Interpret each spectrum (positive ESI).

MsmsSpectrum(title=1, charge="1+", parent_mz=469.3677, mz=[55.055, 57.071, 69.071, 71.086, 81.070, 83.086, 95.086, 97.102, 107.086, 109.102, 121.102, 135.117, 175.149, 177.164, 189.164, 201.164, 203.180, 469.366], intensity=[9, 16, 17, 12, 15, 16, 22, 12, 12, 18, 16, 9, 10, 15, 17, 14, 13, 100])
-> Small ions: 109.102 C8H13+, 107.086 C8H11+, 97.102 C7H13+, 95.086 C7H11+, 83.086 C6H11+, 81.070 C6H9+. No formula scored well. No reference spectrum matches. RT 8.4 min.

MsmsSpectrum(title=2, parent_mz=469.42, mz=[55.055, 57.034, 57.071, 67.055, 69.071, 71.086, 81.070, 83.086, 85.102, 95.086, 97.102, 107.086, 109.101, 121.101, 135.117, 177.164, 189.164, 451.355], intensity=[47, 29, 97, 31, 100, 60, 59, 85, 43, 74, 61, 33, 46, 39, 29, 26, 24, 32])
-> Small ions: 109.101 C8H13+, 107.086 C8H11+, 97.102 C7H13+, 95.086 C7H11+, 85.102 C6H13+, 83.086 C6H11+, 81.070 C6H9+, 71.086 C5H11+. No formula scored well. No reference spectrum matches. RT 8.4 min.

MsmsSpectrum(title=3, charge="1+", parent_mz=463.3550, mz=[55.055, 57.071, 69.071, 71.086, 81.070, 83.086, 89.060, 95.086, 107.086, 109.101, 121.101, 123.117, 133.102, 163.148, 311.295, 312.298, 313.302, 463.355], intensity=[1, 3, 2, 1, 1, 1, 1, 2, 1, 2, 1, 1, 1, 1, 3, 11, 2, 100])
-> Small ions: 163.148 C12H19+, 123.117 C9H15+, 109.101 C8H13+, 107.086 C8H11+, 95.086 C7H11+, 83.086 C6H11+, 81.070 C6H9+, 71.086 C5H11+. No formula scored well. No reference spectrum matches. RT 8.4 min.

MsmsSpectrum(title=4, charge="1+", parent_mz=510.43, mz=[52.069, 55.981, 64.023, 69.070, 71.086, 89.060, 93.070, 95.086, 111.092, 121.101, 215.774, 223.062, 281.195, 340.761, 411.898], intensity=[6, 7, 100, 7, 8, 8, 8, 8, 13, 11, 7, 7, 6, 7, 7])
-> Small ions: 111.092 C6H11N2+, 95.086 C7H11+, 93.070 C7H9+, 89.060 C4H9O2+, 71.086 C5H11+, 69.070 C5H9+. No formula scored well. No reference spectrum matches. RT 8.5 min.

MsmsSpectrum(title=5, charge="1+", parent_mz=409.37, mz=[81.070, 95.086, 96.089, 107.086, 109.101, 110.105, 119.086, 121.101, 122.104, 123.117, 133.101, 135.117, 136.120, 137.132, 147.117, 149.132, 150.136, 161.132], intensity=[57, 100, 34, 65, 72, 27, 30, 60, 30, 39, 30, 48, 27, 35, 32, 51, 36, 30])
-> Small ions: 161.132 C12H17+, 149.132 C11H17+, 147.117 C11H15+, 137.132 C10H17+, 123.117 C9H15+, 119.086 C9H11+, 109.101 C8H13+, 107.086 C8H11+, 95.086 C7H11+, 81.070 C6H9+. No formula scored well. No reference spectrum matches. RT 8.5 min.

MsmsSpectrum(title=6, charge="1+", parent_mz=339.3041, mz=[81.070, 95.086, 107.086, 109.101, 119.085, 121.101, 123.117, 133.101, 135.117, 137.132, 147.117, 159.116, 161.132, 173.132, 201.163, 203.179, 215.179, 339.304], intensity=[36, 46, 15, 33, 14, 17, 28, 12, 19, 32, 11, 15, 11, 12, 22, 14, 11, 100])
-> Small ions: 173.132 C13H17+, 159.116 C12H15+, 147.117 C11H15+, 137.132 C10H17+, 123.117 C9H15+, 119.085 C9H11+, 109.101 C8H13+, 107.086 C8H11+, 95.086 C7H11+, 81.070 C6H9+. No formula scored well. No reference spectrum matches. RT 8.5 min.

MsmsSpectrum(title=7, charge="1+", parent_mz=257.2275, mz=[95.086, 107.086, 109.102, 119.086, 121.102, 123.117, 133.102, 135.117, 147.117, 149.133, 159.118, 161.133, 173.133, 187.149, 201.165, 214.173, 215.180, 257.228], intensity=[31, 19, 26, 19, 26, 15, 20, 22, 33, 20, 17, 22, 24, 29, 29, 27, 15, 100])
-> Small ions: 161.133 C12H17+, 159.118 C12H15+, 149.133 C11H17+, 147.117 C11H15+, 123.117 C9H15+. No formula scored well. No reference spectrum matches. RT 8.5 min.

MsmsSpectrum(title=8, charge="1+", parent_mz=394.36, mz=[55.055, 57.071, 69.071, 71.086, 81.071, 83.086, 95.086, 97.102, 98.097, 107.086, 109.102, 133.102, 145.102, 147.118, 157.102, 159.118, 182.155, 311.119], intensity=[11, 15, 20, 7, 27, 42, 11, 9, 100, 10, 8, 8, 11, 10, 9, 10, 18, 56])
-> Small ions: 147.118 C11H15+, 145.102 C11H13+. No formula scored well. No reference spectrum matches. RT 8.5 min.

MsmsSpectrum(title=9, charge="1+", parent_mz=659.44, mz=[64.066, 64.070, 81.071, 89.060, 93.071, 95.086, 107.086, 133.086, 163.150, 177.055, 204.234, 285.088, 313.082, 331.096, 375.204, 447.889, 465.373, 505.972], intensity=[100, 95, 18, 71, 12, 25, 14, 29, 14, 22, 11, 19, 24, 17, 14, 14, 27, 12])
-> Small ions: 107.086 C8H11+, 95.086 C7H11+, 89.060 C4H9O2+. No formula scored well. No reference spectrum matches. RT 8.5 min.

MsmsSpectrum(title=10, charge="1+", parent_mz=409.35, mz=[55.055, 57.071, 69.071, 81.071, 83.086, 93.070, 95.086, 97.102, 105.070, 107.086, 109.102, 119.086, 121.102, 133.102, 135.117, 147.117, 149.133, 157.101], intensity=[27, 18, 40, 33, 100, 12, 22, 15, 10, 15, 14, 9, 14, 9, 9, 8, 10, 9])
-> Small ions: 157.101 C12H13+, 149.133 C11H17+, 147.117 C11H15+, 119.086 C9H11+, 109.102 C8H13+, 107.086 C8H11+, 105.070 C8H9+, 97.102 C7H13+, 95.086 C7H11+, 93.070 C7H9+. No formula scored well. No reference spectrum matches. RT 8.5 min.

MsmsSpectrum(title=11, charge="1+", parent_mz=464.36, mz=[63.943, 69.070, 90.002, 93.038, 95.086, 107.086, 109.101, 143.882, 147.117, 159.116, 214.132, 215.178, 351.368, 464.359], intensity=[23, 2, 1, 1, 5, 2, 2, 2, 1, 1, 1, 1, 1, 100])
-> Small ions: 147.117 C11H15+, 109.101 C8H13+, 107.086 C8H11+, 95.086 C7H11+, 69.070 C5H9+. No formula scored well. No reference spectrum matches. RT 8.6 min.

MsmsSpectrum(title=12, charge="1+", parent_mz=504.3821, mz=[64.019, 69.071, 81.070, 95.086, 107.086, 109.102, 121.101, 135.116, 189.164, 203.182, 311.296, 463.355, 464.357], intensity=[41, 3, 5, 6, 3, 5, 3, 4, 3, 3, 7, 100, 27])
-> Small ions: 109.102 C8H13+, 95.086 C7H11+, 81.070 C6H9+. No formula scored well. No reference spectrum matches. RT 8.6 min.

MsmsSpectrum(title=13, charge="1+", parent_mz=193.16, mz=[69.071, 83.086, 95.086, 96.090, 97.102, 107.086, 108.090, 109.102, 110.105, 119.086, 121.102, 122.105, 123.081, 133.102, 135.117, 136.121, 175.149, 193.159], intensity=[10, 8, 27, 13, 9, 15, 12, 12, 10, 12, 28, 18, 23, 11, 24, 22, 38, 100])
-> Small ions: 123.081 C8H11O+, 119.086 C9H11+, 109.102 C8H13+. No formula scored well. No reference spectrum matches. RT 8.6 min.

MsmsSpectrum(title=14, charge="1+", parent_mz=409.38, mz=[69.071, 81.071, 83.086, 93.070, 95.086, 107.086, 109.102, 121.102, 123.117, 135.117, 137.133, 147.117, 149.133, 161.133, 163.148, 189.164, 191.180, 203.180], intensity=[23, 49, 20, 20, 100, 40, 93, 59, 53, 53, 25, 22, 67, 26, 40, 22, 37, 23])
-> Small ions: 163.148 C12H19+, 161.133 C12H17+, 149.133 C11H17+, 147.117 C11H15+, 137.133 C10H17+, 123.117 C9H15+, 109.102 C8H13+, 107.086 C8H11+, 95.086 C7H11+, 93.070 C7H9+. No formula scored well. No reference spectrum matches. RT 8.6 min.

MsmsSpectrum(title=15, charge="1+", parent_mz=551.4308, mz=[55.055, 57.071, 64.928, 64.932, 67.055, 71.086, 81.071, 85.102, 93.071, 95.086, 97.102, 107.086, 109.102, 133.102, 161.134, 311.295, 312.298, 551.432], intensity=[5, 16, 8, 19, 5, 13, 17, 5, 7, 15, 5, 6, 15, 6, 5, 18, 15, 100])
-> Small ions: 109.102 C8H13+, 107.086 C8H11+, 85.102 C6H13+, 81.071 C6H9+. No formula scored well. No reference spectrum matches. RT 8.6 min.

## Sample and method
Organism or sample type: Euphorbiaceae
Acquired on: Q-Exactive Plus
Preparation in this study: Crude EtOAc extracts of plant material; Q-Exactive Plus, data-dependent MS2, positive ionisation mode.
Sample: material: plant crude extract; method: Q-Exactive Plus, ddMS2, positive mode; setting: New Caledonia; extract: ethyl acetate
Study: New Caledonian Euphorbiaceae part1
MassIVE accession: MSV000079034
